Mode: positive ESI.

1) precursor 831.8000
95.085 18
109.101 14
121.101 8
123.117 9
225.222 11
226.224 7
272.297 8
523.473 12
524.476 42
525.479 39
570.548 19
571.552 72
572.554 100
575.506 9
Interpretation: By mass alone: 123.117 C9H15+, 121.101 C9H13+, 109.101 C8H13+, 95.085 C7H11+. Formula: undetermined. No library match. Elutes at 27.5 min.

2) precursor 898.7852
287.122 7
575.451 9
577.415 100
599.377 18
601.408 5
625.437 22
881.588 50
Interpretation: Best ion formula, uncertain: C57H104NO6+. Some main peaks are unassigned, so the spectrum may be mixed. Elutes at 27.4 min.

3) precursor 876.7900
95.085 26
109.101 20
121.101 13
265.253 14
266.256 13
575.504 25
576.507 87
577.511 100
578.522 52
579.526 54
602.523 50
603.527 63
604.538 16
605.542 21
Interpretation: Best ion formula, uncertain: C55H104NO6+. What was isolated is the M+2 isotope of that ion. Elutes at 27.5 min.

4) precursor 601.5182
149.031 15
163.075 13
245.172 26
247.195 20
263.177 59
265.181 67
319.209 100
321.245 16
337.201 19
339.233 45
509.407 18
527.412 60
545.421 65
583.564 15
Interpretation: Best ion formula, uncertain: C39H69O4+. A better scan would help confirm this. Some main peaks are unassigned, so the spectrum may be mixed. Elutes at 27.5 min.

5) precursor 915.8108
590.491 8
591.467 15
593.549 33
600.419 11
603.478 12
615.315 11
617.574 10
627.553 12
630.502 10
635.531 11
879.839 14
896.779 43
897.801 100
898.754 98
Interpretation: The ion is C57H107N2O6+. This ion alone may not settle the call. Elutes at 27.5 min.

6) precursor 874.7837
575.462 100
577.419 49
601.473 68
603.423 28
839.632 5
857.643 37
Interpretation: Best ion formula, uncertain: C55H104NO6+. A better scan would help confirm this. Some main peaks are unassigned, so the spectrum may be mixed. Elutes at 27.5 min.

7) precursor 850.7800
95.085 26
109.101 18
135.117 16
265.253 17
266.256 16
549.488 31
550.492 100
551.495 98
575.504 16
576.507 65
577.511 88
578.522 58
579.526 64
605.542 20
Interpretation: Best ion formula, uncertain: C53H102NO6+. What was isolated is the M+2 isotope of that ion. Elutes at 27.4 min.

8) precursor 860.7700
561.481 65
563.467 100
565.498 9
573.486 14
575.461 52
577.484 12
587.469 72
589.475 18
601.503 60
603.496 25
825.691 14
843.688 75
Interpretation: C54H102NO6+; most likely C54H98O6 as [M+NH4]+. No structure assigned. Elutes at 27.4 min.

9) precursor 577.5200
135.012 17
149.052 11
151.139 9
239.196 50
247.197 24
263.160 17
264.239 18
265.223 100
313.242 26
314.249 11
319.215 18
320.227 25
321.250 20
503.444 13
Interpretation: The ion is C37H69O4+. A better scan would help confirm this. Some main peaks are unassigned, so the spectrum may be mixed. Elutes at 27.5 min.

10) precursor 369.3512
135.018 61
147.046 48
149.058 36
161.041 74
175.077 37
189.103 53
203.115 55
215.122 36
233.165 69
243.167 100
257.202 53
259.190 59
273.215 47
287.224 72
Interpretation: The ion is C27H45+. A better scan would help confirm this. Some main peaks are unassigned, so the spectrum may be mixed. Elutes at 27.4 min.

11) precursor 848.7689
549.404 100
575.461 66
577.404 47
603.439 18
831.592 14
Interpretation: Best ion formula, uncertain: C53H102NO6+. Some main peaks are unassigned, so the spectrum may be mixed. Elutes at 27.4 min.

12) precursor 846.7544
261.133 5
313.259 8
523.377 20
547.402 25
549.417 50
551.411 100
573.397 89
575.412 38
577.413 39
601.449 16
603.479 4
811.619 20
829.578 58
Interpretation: The ion is C53H100NO6+. A better scan would help confirm this. Some main peaks are unassigned, so the spectrum may be mixed. Elutes at 27.4 min.

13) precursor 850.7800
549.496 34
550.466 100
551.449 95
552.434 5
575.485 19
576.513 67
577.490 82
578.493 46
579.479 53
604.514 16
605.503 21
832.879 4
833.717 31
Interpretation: Best ion formula, uncertain: C53H102NO6+. What was isolated is the M+2 isotope of that ion. Elutes at 27.4 min.

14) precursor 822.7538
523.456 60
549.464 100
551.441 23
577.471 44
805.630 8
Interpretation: Best ion formula, uncertain: C51H100NO6+. A better scan would help confirm this. Some main peaks are unassigned, so the spectrum may be mixed. Elutes at 27.4 min.

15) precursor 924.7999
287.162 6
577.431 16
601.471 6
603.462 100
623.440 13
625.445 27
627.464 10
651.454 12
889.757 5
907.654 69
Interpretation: The ion is C59H106NO6+. A better scan would help confirm this. Some main peaks are unassigned, so the spectrum may be mixed. Elutes at 27.5 min.

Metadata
Acquired on: LTQ Velos ETD
Study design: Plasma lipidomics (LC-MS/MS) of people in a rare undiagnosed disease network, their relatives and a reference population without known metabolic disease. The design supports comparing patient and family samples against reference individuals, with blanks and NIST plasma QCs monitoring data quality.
Run type: pooled QC
Method: LC-MS/MS lipidomics positive mode
Title: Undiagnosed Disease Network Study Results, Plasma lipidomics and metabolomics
